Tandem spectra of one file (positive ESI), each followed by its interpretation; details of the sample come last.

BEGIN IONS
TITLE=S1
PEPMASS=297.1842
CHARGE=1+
69.034 110 C4H5O+
81.071 178 C6H9+
105.070 179 C8H9+ (C12H16O2 lost)
119.086 258 C9H11+ (C11H14O2 lost)
121.101 187
131.086 96 C10H11+ (C10H14O2 lost)
133.101 209
145.101 311 C11H13+ (C9H12O2 lost)
147.117 98 C11H15+ (C9H10O2 lost)
171.117 104 C13H15+ (C7H10O2 lost)
187.148 193 C14H19+ (C6H6O2 lost)
227.107 189 C15H15O2+ (C5H10 lost)
251.220 213
255.140 163 C17H19O2+ (C3H6 lost)
269.190 193 C19H25O+ (CO lost)
279.175 206 C20H23O+ (H2O lost)
279.215 348
297.184 999 C20H25O2+ precursor
END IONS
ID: Tentative composition C20H25O2+. Estimated probability 0.80. RT 3.5 min.

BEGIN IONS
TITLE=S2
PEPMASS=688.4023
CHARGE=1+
72.082 534 C4H10N+
74.061 126 C3H8NO+
86.097 965 C5H12N+
120.081 999 C8H10N+
129.102 144 C6H13N2O+
169.134 142 C9H17N2O+
177.102 158 C10H13N2O+
197.165 145 C11H21N2O+
199.180 151 C11H23N2O+
205.097 233 C11H13N2O2+
254.150 152
259.144 130
288.134 383
557.309 165 C28H41N6O6+ (C6H13NO2 lost)
575.317 127
660.408 199 C33H54N7O7+ (CO lost)
670.392 710 C34H52N7O7+ (H2O lost)
688.402 560 C34H54N7O8+ precursor
END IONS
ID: Tentatively CCC(C)C1NC(=O)C(C(C)O)NC(=O)CNC(=O)C(Cc2ccccc2)NC(=O)C(C(C)C)NC(=O)CNC(=O)C(CC(C)C)NC1=O or a related isomer (C34H53N7O8, [M+H]+). Likely class: Carboxylic acids and derivatives. Estimated probability 0.52. RT 3.7 min.
Chance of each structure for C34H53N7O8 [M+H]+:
- CCC(C)C1NC(=O)C(C(C)O)NC(=O)CNC(=O)C(Cc2ccccc2)NC(=O)C(C(C)C)NC(=O)CNC(=O)C(CC(C)C)NC1=O, p=40%
- CC(C)CC1NC(=O)C(CC(C)C)NC(=O)C(C(C)O)NC(=O)CNC(=O)C(Cc2ccccc2)NC(=O)C(C(C)C)NC(=O)CNC1=O (in silico), p=4%
- something else, p=56%

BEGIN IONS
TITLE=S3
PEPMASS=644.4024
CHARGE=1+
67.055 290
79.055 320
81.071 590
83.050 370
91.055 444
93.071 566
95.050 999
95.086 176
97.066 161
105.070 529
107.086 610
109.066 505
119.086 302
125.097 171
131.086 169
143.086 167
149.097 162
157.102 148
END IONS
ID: Fragments with one fitting formula: 157.102 C12H13+, 149.097 C10H13O+, 143.086 C11H11+, 131.086 C10H11+, 125.097 C8H13O+, 119.086 C9H11+, 109.066 C7H9O+, 107.086 C8H11+, 105.070 C8H9+, 97.066 C6H9O+, 95.086 C7H11+, 95.050 C6H7O+, 93.071 C7H9+, 91.055 C7H7+, 83.050 C5H7O+, 81.071 C6H9+, 79.055 C6H7+, 67.055 C5H7+. Possible markers: 91.055 (benzyl or tropylium). Tentative formulas, best first: C33H58NO11+, score 0.24. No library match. RT 3.3 min.

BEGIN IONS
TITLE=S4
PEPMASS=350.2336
69.035 272 C4H5O+
69.071 306 C5H9+
81.071 397 C6H9+
93.071 439 C7H9+
95.087 537 C7H11+
107.086 474 C8H11+
109.102 443 C8H13+
119.086 392 C9H11+
121.102 384
133.102 293
135.081 265 C9H11O+
135.117 729 C10H15+
147.117 508 C11H15+
151.076 389 C9H11O2+ (C11H21NO2 lost)
153.128 420 C10H17O+ (C10H15NO3 lost)
161.097 325 C11H13O+ (C9H19NO3 lost)
297.186 471 C20H25O2+ (2 H2O + NH3 lost)
315.197 999 C20H27O3+ (H2O + NH3 lost)
END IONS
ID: C20H32NO4+; most likely C20H28O4 as [M+NH4]+. No structure assigned. Estimated probability 0.87. RT 4.0 min.

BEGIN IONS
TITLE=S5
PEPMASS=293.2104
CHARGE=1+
67.055 337 C5H7+
79.055 263 C6H7+
81.070 460 C6H9+
93.070 417 C7H9+
95.050 453 C6H7O+ (C12H22O2 lost)
95.086 441 C7H11+ (C11H18O3 lost)
105.070 262 C8H9+ (C10H20O3 lost)
107.086 394 C8H11+ (C10H18O3 lost)
109.065 242 C7H9O+ (C11H20O2 lost)
109.101 245 C8H13+ (C10H16O3 lost)
119.086 323 C9H11+ (C9H18O3 lost)
131.085 240 C10H11+ (C8H18O3 lost)
133.101 289
151.112 601 C10H15O+ (C8H14O2 lost)
155.107 242 C9H15O2+ (C9H14O lost)
163.112 237 C11H15O+ (C7H14O2 lost)
275.200 959
293.210 999 C18H29O3+ precursor
END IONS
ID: Ion formula C18H29O3+; adduct and structure open. Estimated probability 1.00. RT 3.7 min.

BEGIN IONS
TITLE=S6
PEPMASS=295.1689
67.055 175 C5H7+
69.071 95 C5H9+
79.055 112 C6H7+
81.071 221 C6H9+
83.086 102 C6H11+
93.071 121 C7H9+
95.086 230 C7H11+
107.086 95 C8H11+ (C12H12O2 lost)
109.102 116 C8H13+ (C12H10O2 lost)
121.102 117
135.117 137 C10H15+ (C10H8O2 lost)
225.127 98 C16H17O+ (C4H6O lost)
235.205 91
239.107 95 C16H15O2+ (C4H8 lost)
267.174 86
277.214 91
280.146 86 C19H20O2+•
295.169 999 C20H23O2+ precursor
END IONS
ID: Ion formula C20H23O2+; adduct and structure open. A better scan would help confirm this. Estimated probability 0.96. RT 3.8 min.

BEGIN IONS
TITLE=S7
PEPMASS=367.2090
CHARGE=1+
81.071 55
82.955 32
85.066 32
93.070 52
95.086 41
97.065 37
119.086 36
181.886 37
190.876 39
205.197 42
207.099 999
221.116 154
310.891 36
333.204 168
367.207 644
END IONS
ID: Fragments with one fitting formula: 93.070 C7H9+, 81.071 C6H9+. Tentative formulas, best first: C18H32NaO6+, score 0.17. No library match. RT 3.8 min.

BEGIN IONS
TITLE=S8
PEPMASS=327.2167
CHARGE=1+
55.019 254 C3H3O+
55.055 258 C4H7+
67.055 342 C5H7+
69.034 242 C4H5O+
79.055 369 C6H7+
81.071 494 C6H9+
83.050 761 C5H7O+
83.086 248 C6H11+
93.071 421 C7H9+
95.086 428 C7H11+
97.029 220 C5H5O2+
97.066 352 C6H9O+
97.102 276 C7H13+
105.070 226 C8H9+
111.081 498 C7H11O+
125.096 290 C8H13O+
139.112 999 C9H15O+ (C9H16O4 lost)
292.204 259 C18H28O3+•
END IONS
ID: Tentative composition C18H31O5+. Estimated probability 0.84. RT 3.9 min.

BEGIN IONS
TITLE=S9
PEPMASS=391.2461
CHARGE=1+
57.071 40 C4H9+
67.055 32
71.086 130 C5H11+
81.071 40 C6H9+
95.050 41 C6H7O+
95.086 42 C7H11+
105.070 41 C8H9+
109.065 36
119.086 40 C9H11+
149.023 999 C8H5O3+
167.034 123 C8H7O4+
377.961 59
378.001 69
378.043 62
391.246 862 C21H36NaO5+ precursor
END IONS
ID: Tentative composition C21H36NaO5+. Estimated probability 0.72. RT 4.0 min.

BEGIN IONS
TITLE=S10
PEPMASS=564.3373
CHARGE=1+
67.055 755 C5H7+
79.055 548 C6H7+
81.070 702 C6H9+
91.055 440 C7H7+
93.070 954 C7H9+
95.086 454 C7H11+
105.070 594 C8H9+
107.086 557 C8H11+
109.101 581 C8H13+
119.086 666 C9H11+
121.101 545
133.101 740
135.117 383 C10H15+
147.117 580 C11H15+
159.117 494 C12H15+
229.143 705
259.206 757 C18H27O+
351.252 999
END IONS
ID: C27H50NO11+; most likely C27H46O11 as [M+NH4]+. No structure assigned. Estimated probability 0.81. RT 3.7 min.

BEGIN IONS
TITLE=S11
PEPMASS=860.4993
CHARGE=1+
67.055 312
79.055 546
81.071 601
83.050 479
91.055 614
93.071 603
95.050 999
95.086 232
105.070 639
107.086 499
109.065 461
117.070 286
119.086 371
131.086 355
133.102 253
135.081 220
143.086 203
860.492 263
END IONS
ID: Fragments with one fitting formula: 143.086 C11H11+, 131.086 C10H11+, 119.086 C9H11+, 117.070 C9H9+, 109.065 C7H9O+, 107.086 C8H11+, 105.070 C8H9+, 95.086 C7H11+, 95.050 C6H7O+, 93.071 C7H9+, 91.055 C7H7+, 83.050 C5H7O+, 81.071 C6H9+, 79.055 C6H7+, 67.055 C5H7+. Possible markers: 91.055 (benzyl or tropylium). No formula scored well. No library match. RT 3.6 min.

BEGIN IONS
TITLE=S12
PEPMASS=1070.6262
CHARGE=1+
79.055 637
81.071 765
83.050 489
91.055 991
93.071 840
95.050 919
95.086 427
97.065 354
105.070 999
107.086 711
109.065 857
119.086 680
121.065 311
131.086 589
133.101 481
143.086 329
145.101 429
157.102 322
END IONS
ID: Fragments with one fitting formula: 157.102 C12H13+, 145.101 C11H13+, 143.086 C11H11+, 131.086 C10H11+, 119.086 C9H11+, 109.065 C7H9O+, 107.086 C8H11+, 105.070 C8H9+, 97.065 C6H9O+, 95.086 C7H11+, 95.050 C6H7O+, 93.071 C7H9+, 91.055 C7H7+, 83.050 C5H7O+, 81.071 C6H9+, 79.055 C6H7+. Possible markers: 91.055 (benzyl or tropylium). No formula scored well. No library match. RT 3.8 min.

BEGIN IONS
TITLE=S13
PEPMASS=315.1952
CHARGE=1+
81.071 154 C6H9+
93.071 126 C7H9+
95.086 157 C7H11+
119.086 123 C9H11+ (C11H16O3 lost)
121.102 135
133.102 126
145.101 132 C11H13+ (C9H14O3 lost)
157.101 151 C12H13+ (C8H14O3 lost)
161.096 132 C11H13O+ (C9H14O2 lost)
171.117 143 C13H15+ (C7H12O3 lost)
191.071 348 C11H11O3+ (C9H16 lost)
199.112 133 C14H15O+ (C6H12O2 lost)
213.128 151 C15H17O+ (C5H10O2 lost)
227.143 176 C16H19O+ (C4H8O2 lost)
241.159 136 C17H21O+ (C3H6O2 lost)
269.190 272 C19H25O+ (CH2O2 lost)
297.184 427
315.196 999 C20H27O3+ precursor
END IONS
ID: Ion formula C20H27O3+; adduct and structure open. Estimated probability 0.99. RT 3.7 min.

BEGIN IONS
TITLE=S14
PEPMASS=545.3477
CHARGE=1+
93.071 106 C7H9+
95.086 80 C7H11+
105.070 67 C8H9+
107.086 63 C8H11+
109.065 71 C7H9O+
119.086 88 C9H11+
129.941 44
137.097 58 C9H13O+
145.102 56 C11H13+
147.117 72 C11H15+
149.096 67 C10H13O+
157.103 58
171.117 52 C13H15+
187.149 55 C14H19+
349.423 51
527.335 195
545.350 999 C32H49O7+ precursor
END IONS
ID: Ion formula C32H49O7+; adduct and structure open. A better scan would help confirm this. Estimated probability 0.90. RT 4.1 min.

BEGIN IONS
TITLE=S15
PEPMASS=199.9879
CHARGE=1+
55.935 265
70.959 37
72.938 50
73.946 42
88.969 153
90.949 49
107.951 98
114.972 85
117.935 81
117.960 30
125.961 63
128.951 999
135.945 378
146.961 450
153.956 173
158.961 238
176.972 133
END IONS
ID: Likely inorganic or metal-containing ion. Estimated probability 0.80. RT 3.8 min.

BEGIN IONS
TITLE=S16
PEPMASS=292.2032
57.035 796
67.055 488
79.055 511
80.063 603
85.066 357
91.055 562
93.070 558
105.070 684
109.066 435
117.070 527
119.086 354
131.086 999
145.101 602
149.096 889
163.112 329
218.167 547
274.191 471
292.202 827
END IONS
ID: Tentative formulas, best first: C16H26N3O2+, score 0.57. Top candidate: [M+H]+ of C16H25N3O2. Under C16H26N3O2+: fragments: 274.191 C16H24N3O+, 218.167 C13H20N3+, 163.112 C11H15O+, 149.096 C10H13O+, 145.101 C11H13+, 131.086 C10H11+, 119.086 C9H11+, 117.070 C9H9+, 109.066 C7H9O+, 105.070 C8H9+, 93.070 C7H9+, 91.055 C7H7+, 85.066 C5H9O+, 79.055 C6H7+, 67.055 C5H7+, 57.035 C3H5O+. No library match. RT 3.6 min.

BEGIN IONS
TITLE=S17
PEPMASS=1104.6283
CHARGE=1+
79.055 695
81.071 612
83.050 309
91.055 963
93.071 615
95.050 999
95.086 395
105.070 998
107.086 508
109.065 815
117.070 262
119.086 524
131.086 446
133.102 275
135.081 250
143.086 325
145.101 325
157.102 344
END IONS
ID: Fragments with one fitting formula: 157.102 C12H13+, 145.101 C11H13+, 143.086 C11H11+, 131.086 C10H11+, 119.086 C9H11+, 117.070 C9H9+, 109.065 C7H9O+, 107.086 C8H11+, 105.070 C8H9+, 95.086 C7H11+, 95.050 C6H7O+, 93.071 C7H9+, 91.055 C7H7+, 83.050 C5H7O+, 81.071 C6H9+, 79.055 C6H7+. Possible markers: 91.055 (benzyl or tropylium). No formula scored well. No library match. RT 3.3 min.

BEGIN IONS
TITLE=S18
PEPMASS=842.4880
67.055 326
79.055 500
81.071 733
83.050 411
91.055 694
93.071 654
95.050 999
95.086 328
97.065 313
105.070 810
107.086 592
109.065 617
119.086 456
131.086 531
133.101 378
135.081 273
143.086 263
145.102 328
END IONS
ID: Fragments with one fitting formula: 145.102 C11H13+, 143.086 C11H11+, 131.086 C10H11+, 119.086 C9H11+, 109.065 C7H9O+, 107.086 C8H11+, 105.070 C8H9+, 97.065 C6H9O+, 95.086 C7H11+, 95.050 C6H7O+, 93.071 C7H9+, 91.055 C7H7+, 83.050 C5H7O+, 81.071 C6H9+, 79.055 C6H7+, 67.055 C5H7+. Possible markers: 91.055 (benzyl or tropylium). No formula scored well. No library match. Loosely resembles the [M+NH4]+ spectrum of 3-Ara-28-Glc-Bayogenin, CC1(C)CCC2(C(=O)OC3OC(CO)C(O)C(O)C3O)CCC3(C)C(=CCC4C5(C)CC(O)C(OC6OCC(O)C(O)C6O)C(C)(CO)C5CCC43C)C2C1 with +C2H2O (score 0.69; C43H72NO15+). RT 3.5 min.

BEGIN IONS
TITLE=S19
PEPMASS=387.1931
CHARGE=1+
55.055 37
57.071 140 C4H9+
70.066 27
71.050 157 C4H7O+
83.050 226 C5H7O+
101.060 92 C5H9O2+
115.087 43 C5H11N2O+
147.117 25
175.016 999
227.047 60
231.079 107
275.068 142 C13H11N2O5+ (C8H16 lost)
331.131 832 C17H19N2O5+ (C4H8 lost)
387.193 409 C21H27N2O5+ precursor
END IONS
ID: Tentative composition C21H27N2O5+. Estimated probability 0.75. RT 3.9 min.

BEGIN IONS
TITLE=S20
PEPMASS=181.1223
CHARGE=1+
81.070 54 C6H9+ (C5H8O2 lost)
83.050 47 C5H7O+ (C6H10O lost)
84.960 131
93.071 108 C7H9+ (C4H8O2 lost)
95.086 105 C7H11+ (C4H6O2 lost)
97.066 82 C6H9O+ (C5H8O lost)
107.086 131 C8H11+ (C3H6O2 lost)
111.081 49 C7H11O+ (C4H6O lost)
111.969 60
116.972 490
121.101 72
125.060 404 C7H9O2+ (C4H8 lost)
135.081 60 C9H11O+ (C2H6O lost)
135.117 204 C10H15+ (CH2O2 lost)
139.988 130
145.101 89 C11H13+ (2 H2O lost)
163.112 151 C11H15O+ (H2O lost)
181.122 999 C11H17O2+ precursor
END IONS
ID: C11H17O2+; most likely C11H16O2 as [M+H]+. No structure assigned. Estimated probability 0.94. RT 4.1 min.

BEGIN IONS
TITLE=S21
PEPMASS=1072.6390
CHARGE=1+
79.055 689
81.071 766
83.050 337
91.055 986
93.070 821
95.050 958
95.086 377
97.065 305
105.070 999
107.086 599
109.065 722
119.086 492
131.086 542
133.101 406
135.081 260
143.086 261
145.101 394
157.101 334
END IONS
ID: Fragments with one fitting formula: 157.101 C12H13+, 145.101 C11H13+, 143.086 C11H11+, 131.086 C10H11+, 119.086 C9H11+, 109.065 C7H9O+, 107.086 C8H11+, 105.070 C8H9+, 97.065 C6H9O+, 95.086 C7H11+, 95.050 C6H7O+, 93.070 C7H9+, 91.055 C7H7+, 83.050 C5H7O+, 81.071 C6H9+, 79.055 C6H7+. Possible markers: 91.055 (benzyl or tropylium). No formula scored well. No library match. RT 3.5 min.

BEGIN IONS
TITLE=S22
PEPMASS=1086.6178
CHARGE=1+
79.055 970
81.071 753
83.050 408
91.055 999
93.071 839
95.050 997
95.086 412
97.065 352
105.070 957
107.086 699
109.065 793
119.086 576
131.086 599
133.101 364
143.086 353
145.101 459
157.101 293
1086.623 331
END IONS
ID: Fragments with one fitting formula: 157.101 C12H13+, 145.101 C11H13+, 143.086 C11H11+, 131.086 C10H11+, 119.086 C9H11+, 109.065 C7H9O+, 107.086 C8H11+, 105.070 C8H9+, 97.065 C6H9O+, 95.086 C7H11+, 95.050 C6H7O+, 93.071 C7H9+, 91.055 C7H7+, 83.050 C5H7O+, 81.071 C6H9+, 79.055 C6H7+. Possible markers: 91.055 (benzyl or tropylium). No formula scored well. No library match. RT 3.6 min.

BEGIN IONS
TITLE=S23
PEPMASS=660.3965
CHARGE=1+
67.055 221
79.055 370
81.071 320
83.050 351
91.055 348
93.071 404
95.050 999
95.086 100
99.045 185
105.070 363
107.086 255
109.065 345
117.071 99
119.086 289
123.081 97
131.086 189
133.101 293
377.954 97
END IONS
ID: Fragments with one fitting formula: 131.086 C10H11+, 123.081 C8H11O+, 119.086 C9H11+, 117.071 C9H9+, 109.065 C7H9O+, 107.086 C8H11+, 105.070 C8H9+, 99.045 C5H7O2+, 95.086 C7H11+, 95.050 C6H7O+, 93.071 C7H9+, 91.055 C7H7+, 83.050 C5H7O+, 81.071 C6H9+, 79.055 C6H7+, 67.055 C5H7+. Possible markers: 91.055 (benzyl or tropylium). Tentative formulas, best first: C33H58NO12+, score 0.48. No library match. RT 3.3 min.

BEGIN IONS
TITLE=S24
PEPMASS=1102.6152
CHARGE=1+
79.055 824 C6H7+
81.071 733 C6H9+
83.050 448 C5H7O+
91.055 999 C7H7+
93.070 746 C7H9+
95.050 921 C6H7O+
95.086 307 C7H11+
97.065 349 C6H9O+
105.070 987 C8H9+
107.086 567 C8H11+
109.065 866 C7H9O+
117.070 281 C9H9+
119.086 418 C9H11+
131.086 474 C10H11+
133.101 331
145.101 347 C11H13+
157.101 302 C12H13+
1102.611 438 C55H92NO21+ precursor
END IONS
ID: C55H92NO21+; most likely C55H88O21 as [M+NH4]+. No structure assigned. Estimated probability 0.87. RT 3.6 min.

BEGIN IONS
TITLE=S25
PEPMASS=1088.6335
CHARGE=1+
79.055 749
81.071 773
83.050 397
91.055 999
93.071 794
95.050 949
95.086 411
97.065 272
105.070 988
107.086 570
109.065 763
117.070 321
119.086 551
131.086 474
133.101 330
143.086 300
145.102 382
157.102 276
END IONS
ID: Fragments with one fitting formula: 157.102 C12H13+, 145.102 C11H13+, 143.086 C11H11+, 131.086 C10H11+, 119.086 C9H11+, 117.070 C9H9+, 109.065 C7H9O+, 107.086 C8H11+, 105.070 C8H9+, 97.065 C6H9O+, 95.086 C7H11+, 95.050 C6H7O+, 93.071 C7H9+, 91.055 C7H7+, 83.050 C5H7O+, 81.071 C6H9+, 79.055 C6H7+. Possible markers: 91.055 (benzyl or tropylium). No formula scored well. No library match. RT 3.6 min.

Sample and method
Source: Jatropha mahafalensis
Acquired on: Q Exactive
Material: leaves
Method: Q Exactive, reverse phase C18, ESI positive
Extract: ethyl acetate (100%)
Dataset: sdiv ecometabolomics toydataset
MassIVE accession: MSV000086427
